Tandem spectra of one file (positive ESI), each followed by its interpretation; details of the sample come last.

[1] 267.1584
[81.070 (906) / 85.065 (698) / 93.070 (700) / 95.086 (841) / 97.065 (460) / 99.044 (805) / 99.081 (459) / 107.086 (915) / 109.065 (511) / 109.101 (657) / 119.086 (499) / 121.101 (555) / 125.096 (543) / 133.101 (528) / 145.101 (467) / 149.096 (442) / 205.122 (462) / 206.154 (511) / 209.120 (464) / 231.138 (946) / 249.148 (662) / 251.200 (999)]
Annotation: Ion formula C15H23O4+; adduct and structure open. RT 4.4 min.
Peak formulas, by exact mass: 81.070 C6H9+; 85.065 C5H9O+; 93.070 C7H9+; 95.086 C7H11+; 97.065 C6H9O+; 99.044 C5H7O2+; 99.081 C6H11O+; 107.086 C8H11+; 109.065 C7H9O+; 109.101 C8H13+; 119.086 C9H11+; 145.101 C11H13+; 205.122 C13H17O2+ loss of C2H6O2; 231.138 C15H19O2+ loss of 2 H2O; 249.148 C15H21O3+ loss of H2O

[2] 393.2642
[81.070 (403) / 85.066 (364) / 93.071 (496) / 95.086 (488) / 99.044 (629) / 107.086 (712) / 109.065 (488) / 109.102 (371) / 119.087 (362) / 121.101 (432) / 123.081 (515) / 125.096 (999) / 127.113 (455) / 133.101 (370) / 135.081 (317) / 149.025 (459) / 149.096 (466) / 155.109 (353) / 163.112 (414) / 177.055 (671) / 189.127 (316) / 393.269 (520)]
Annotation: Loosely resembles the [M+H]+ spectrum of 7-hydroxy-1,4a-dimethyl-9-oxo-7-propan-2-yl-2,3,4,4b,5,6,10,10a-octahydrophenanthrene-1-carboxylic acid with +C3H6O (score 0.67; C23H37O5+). Ranked ion formulas (unconfirmed): C23H37O5+, score 0.20. Fragments with one fitting formula: 109.102 C8H13+, 109.065 C7H9O+, 107.086 C8H11+, 99.044 C5H7O2+, 95.086 C7H11+, 81.070 C6H9+. RT 4.4 min.

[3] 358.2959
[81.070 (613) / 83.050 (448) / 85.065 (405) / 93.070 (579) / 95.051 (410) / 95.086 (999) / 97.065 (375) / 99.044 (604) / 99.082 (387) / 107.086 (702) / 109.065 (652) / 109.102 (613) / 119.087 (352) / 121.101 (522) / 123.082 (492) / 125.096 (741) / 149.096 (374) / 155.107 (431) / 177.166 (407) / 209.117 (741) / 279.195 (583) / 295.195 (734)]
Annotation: Likely formula C20H36O4 ([M+NH4]+, ion C20H40NO4+). This scan alone may not settle the call. RT 4.4 min.
Peak formulas, by exact mass: 81.070 C6H9+; 83.050 C5H7O+; 85.065 C5H9O+; 93.070 C7H9+; 95.086 C7H11+; 97.065 C6H9O+; 99.044 C5H7O2+; 107.086 C8H11+; 109.065 C7H9O+; 109.102 C8H13+; 155.107 C9H15O2+

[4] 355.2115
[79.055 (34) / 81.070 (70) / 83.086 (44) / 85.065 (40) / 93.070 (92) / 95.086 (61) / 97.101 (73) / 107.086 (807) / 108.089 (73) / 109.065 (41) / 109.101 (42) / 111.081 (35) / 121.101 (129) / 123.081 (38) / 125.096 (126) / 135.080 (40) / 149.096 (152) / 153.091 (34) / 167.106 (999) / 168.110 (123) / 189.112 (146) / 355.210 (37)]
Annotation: Likely formula C19H30O6 ([M+H]+, ion C19H31O6+). RT 4.4 min.
Peak formulas, by exact mass: 81.070 C6H9+; 83.086 C6H11+; 85.065 C5H9O+; 93.070 C7H9+; 95.086 C7H11+; 97.101 C7H13+; 107.086 C8H11+; 109.065 C7H9O+; 109.101 C8H13+; 167.106 C10H15O2+; 189.112 C9H17O4+; 355.210 C19H31O6+ precursor

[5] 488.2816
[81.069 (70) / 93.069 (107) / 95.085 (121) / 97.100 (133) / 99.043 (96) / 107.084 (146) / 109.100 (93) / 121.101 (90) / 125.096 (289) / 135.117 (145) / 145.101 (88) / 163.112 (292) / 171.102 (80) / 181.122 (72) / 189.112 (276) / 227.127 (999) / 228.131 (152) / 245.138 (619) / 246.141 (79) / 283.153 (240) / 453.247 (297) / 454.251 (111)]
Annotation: Fragments with one fitting formula: 171.102 C9H15O3+, 163.112 C11H15O+, 145.101 C11H13+, 135.117 C10H15+. RT 4.4 min.

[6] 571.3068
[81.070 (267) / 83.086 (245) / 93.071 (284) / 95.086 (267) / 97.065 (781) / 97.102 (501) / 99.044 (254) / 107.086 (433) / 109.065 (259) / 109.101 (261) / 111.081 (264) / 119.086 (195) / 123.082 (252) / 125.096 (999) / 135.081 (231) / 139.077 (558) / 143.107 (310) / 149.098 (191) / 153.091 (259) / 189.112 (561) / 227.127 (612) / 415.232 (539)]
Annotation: Fragments with one fitting formula: 143.107 C8H15O2+, 119.086 C9H11+, 111.081 C7H11O+, 109.101 C8H13+, 109.065 C7H9O+, 107.086 C8H11+, 99.044 C5H7O2+, 97.102 C7H13+, 97.065 C6H9O+, 95.086 C7H11+, 83.086 C6H11+, 81.070 C6H9+. RT 4.4 min.

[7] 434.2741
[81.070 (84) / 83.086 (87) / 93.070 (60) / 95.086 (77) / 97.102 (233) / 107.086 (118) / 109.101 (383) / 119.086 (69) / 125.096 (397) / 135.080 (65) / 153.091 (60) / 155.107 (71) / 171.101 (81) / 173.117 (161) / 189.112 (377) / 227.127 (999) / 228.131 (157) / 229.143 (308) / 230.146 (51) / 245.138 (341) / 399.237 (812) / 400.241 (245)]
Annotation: Likely formula C21H36O8 ([M+NH4]+, ion C21H40NO8+). RT 4.4 min.
Peak formulas, by exact mass: 81.070 C6H9+; 83.086 C6H11+; 93.070 C7H9+; 95.086 C7H11+; 97.102 C7H13+; 107.086 C8H11+; 109.101 C8H13+; 119.086 C9H11+; 155.107 C9H15O2+; 171.101 C9H15O3+; 173.117 C9H17O3+; 189.112 C9H17O4+; 227.127 C12H19O4+; 229.143 C12H21O4+; 245.138 C12H21O5+; 399.237 C21H35O7+ loss of H2O + NH3

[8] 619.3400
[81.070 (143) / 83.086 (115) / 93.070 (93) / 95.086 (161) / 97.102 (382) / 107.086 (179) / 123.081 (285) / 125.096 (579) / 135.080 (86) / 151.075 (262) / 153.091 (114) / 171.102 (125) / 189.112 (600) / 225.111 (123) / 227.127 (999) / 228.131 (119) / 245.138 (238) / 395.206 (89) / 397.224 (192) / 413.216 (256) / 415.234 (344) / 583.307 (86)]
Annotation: Fragments with one fitting formula: 171.102 C9H15O3+, 107.086 C8H11+, 97.102 C7H13+, 95.086 C7H11+, 93.070 C7H9+, 83.086 C6H11+, 81.070 C6H9+. RT 4.4 min.

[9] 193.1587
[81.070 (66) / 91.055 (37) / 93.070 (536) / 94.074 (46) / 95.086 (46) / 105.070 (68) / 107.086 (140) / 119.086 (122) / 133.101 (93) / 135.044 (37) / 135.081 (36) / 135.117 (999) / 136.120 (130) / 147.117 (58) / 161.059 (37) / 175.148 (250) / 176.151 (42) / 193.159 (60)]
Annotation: Likely formula C13H20O ([M+H]+, ion C13H21O+). RT 4.4 min.
Ranked candidates for C13H20O [M+H]+: Ionone, CC(=O)C=CC1C(C)=CCCC1(C)C, p=10%; 1-(3-methyl-6-prop-1-en-2-ylcyclohex-2-en-1-yl)propan-2-one, C=C(C)C1CCC(C)=CC1CC(C)=O, p=5%; pseudoionone, CC(=O)C=CC=C(C)CCC=C(C)C, p=4%; not listed, p=81%
Peak formulas, by exact mass: 81.070 C6H9+; 93.070 C7H9+; 95.086 C7H11+ loss of C6H10O; 105.070 C8H9+ loss of C5H12O; 107.086 C8H11+ loss of C5H10O; 119.086 C9H11+ loss of C4H10O; 135.117 C10H15+ loss of C3H6O; 147.117 C11H15+ loss of C2H6O; 175.148 C13H19+ loss of H2O; 193.159 C13H21O+ precursor

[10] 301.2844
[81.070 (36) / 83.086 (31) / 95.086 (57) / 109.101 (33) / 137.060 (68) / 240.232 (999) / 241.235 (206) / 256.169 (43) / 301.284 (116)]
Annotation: Likely lauramidopropyl dimethylamine oxide, CCCCCCCCCCCC(=O)NCCC[N+](C)(C)[O-] or a close isomer (C17H36N2O2, [M+H]+). Class: Fatty Acyls. RT 4.4 min.
Ranked candidates for C17H36N2O2 [M+H]+: lauramidopropyl dimethylamine oxide, CCCCCCCCCCCC(=O)NCCC[N+](C)(C)[O-], p=73%; not listed, p=27%
Peak formulas, by exact mass: 95.086 C7H11+; 240.232 C15H30NO+ loss of C2H7NO; 301.284 C17H37N2O2+ precursor

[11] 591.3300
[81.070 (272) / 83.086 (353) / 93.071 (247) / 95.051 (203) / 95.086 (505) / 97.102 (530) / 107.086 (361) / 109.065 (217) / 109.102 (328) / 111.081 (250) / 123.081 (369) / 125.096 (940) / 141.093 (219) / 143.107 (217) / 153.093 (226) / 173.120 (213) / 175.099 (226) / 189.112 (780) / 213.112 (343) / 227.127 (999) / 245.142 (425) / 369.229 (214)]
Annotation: Fragments with one fitting formula: 143.107 C8H15O2+, 111.081 C7H11O+, 109.102 C8H13+, 109.065 C7H9O+, 107.086 C8H11+, 97.102 C7H13+, 95.086 C7H11+, 83.086 C6H11+, 81.070 C6H9+. RT 4.4 min.

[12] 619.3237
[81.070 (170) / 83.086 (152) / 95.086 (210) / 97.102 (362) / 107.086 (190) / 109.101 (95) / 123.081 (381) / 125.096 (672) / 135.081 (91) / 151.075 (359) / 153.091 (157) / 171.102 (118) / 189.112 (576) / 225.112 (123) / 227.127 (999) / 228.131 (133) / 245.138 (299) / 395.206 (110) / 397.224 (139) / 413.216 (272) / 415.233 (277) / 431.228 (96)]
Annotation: Ranked ion formulas (unconfirmed): C30H52O11P+, score 0.33; C35H48NaO8+, score 0.22; C37H47O8+, score 0.10. Fragments with one fitting formula: 171.102 C9H15O3+, 109.101 C8H13+, 107.086 C8H11+, 97.102 C7H13+, 95.086 C7H11+, 83.086 C6H11+, 81.070 C6H9+. RT 4.4 min.

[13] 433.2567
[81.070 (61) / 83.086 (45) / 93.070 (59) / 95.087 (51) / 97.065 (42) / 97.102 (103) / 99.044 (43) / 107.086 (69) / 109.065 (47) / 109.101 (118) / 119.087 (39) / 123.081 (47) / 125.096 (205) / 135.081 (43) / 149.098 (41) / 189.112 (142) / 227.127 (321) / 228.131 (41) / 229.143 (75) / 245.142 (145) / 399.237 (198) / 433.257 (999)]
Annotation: Best ion formula, uncertain: C23H38NaO6+. Another ion of the same compound would help confirm this. RT 4.5 min.
Peak formulas, by exact mass: 81.070 C6H9+; 83.086 C6H11+; 93.070 C7H9+; 97.065 C6H9O+; 97.102 C7H13+; 99.044 C5H7O2+; 107.086 C8H11+; 109.065 C7H9O+; 109.101 C8H13+; 189.112 C9H17O4+; 227.127 C12H19O4+; 229.143 C12H21O4+; 433.257 C23H38NaO6+ precursor

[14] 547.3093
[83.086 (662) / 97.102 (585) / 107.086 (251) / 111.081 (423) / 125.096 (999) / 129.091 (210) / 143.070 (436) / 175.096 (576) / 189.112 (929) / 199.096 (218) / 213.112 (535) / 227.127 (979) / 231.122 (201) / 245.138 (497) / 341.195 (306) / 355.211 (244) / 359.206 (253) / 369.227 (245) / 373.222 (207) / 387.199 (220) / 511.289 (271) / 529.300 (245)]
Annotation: Best ion formula, uncertain: C27H47O11+. RT 4.5 min.
Peak formulas, by exact mass: 83.086 C6H11+; 97.102 C7H13+; 107.086 C8H11+; 111.081 C7H11O+; 129.091 C7H13O2+; 143.070 C7H11O3+; 175.096 C8H15O4+; 189.112 C9H17O4+; 199.096 C10H15O4+; 213.112 C11H17O4+; 227.127 C12H19O4+; 231.122 C11H19O5+; 245.138 C12H21O5+; 341.195 C18H29O6+; 355.211 C19H31O6+; 359.206 C18H31O7+; 369.227 C20H33O6+; 373.222 C19H33O7+; 511.289 C27H43O9+ loss of 2 H2O; 529.300 C27H45O10+ loss of H2O

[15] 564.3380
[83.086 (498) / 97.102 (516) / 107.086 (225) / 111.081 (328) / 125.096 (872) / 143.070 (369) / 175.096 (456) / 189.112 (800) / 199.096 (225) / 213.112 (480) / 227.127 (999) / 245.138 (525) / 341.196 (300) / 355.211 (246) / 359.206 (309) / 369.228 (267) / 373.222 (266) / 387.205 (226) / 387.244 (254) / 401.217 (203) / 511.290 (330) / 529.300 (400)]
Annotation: Best ion formula, uncertain: C27H50NO11+. RT 4.5 min.
Peak formulas, by exact mass: 83.086 C6H11+; 97.102 C7H13+; 107.086 C8H11+; 111.081 C7H11O+; 143.070 C7H11O3+; 175.096 C8H15O4+; 189.112 C9H17O4+; 199.096 C10H15O4+; 213.112 C11H17O4+; 227.127 C12H19O4+; 245.138 C12H21O5+; 341.196 C18H29O6+; 355.211 C19H31O6+; 359.206 C18H31O7+; 369.228 C20H33O6+; 373.222 C19H33O7+; 401.217 C20H33O8+; 511.290 C27H43O9+ loss of 2 H2O + NH3; 529.300 C27H45O10+ loss of H2O + NH3

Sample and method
Listed for the study as a whole: Homo sapiens, environmental samples
Acquired on: Orbitrap (Q-Exactive)
Preparation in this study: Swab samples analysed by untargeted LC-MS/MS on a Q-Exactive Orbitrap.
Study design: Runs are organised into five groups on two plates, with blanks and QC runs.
Run details: material: swab
Repository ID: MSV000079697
